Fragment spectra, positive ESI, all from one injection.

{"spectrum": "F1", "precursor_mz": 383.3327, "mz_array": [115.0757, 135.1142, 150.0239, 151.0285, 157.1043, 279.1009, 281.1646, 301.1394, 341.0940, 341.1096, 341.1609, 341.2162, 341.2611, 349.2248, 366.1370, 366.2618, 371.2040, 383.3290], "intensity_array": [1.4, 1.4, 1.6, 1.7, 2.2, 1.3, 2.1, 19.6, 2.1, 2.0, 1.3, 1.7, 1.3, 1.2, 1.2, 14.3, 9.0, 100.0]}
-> No formula scored well. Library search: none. RT = 0.1 min

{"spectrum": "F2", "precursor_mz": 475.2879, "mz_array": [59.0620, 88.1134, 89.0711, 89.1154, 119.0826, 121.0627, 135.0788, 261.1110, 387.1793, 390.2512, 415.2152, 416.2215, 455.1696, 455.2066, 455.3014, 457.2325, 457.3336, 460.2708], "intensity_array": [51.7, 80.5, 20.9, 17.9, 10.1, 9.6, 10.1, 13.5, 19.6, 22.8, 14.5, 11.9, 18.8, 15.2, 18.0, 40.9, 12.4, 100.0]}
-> Fragments with one fitting formula: 89.0711 C3H9N2O+. No formula scored well. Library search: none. RT = 0.6 min

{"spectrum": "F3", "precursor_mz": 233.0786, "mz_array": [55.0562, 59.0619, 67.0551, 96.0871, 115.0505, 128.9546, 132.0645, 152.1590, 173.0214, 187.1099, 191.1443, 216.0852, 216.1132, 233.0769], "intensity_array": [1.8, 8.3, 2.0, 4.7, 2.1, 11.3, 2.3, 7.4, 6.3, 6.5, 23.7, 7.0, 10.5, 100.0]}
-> Fragments with one fitting formula: 67.0551 C5H7+. No formula scored well. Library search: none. RT = 0.5 min

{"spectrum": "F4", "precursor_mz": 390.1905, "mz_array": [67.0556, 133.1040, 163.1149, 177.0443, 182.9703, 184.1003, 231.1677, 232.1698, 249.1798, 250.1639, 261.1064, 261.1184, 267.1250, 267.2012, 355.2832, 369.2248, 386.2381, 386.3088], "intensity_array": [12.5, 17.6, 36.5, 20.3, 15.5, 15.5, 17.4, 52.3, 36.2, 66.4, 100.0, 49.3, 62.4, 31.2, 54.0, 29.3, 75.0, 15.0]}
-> No formula scored well. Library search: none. RT = 0.6 min

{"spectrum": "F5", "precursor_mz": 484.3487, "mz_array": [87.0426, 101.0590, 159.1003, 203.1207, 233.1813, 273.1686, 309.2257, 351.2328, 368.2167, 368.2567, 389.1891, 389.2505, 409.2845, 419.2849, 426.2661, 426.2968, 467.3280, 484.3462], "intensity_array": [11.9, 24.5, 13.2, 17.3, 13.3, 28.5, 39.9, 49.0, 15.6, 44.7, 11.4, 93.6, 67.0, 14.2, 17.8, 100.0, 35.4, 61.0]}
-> Fragments with one fitting formula: 87.0426 C4H7O2+. No formula scored well. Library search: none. RT = 0.2 min

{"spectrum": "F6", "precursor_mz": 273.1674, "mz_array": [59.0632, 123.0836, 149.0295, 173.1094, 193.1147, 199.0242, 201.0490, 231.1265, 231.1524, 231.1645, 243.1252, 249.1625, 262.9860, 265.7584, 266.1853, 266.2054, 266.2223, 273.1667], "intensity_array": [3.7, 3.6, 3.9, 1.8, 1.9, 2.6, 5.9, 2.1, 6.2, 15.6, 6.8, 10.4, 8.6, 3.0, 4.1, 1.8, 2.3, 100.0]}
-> No formula scored well. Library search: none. RT = 0.1 min

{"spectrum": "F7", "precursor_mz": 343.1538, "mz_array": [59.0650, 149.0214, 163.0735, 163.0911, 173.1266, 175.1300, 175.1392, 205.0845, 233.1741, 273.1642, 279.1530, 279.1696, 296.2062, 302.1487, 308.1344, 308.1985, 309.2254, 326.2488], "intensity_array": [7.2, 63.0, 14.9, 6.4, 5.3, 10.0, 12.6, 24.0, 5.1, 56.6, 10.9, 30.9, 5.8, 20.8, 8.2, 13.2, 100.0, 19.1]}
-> Best ion formula, uncertain: C20H23O5+. Much of the strong signal is not assigned to this ion. RT = 0.1 min

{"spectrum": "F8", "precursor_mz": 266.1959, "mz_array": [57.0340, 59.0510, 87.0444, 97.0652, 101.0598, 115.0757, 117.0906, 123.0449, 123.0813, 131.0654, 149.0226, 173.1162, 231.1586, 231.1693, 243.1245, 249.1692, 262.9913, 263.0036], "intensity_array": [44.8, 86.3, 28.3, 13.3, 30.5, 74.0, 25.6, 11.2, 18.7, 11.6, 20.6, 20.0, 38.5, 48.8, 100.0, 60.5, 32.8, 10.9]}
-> Neutral losses: NH3 to 249.1692, H2O + NH3 to 231.1586. Fragments with one fitting formula: 57.0340 C3H5O+. No formula scored well. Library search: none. RT = 0.1 min

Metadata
Organism: Mus musculus
Method: QTOF positive mode
Run type: standard
Material: lipid standards
Study: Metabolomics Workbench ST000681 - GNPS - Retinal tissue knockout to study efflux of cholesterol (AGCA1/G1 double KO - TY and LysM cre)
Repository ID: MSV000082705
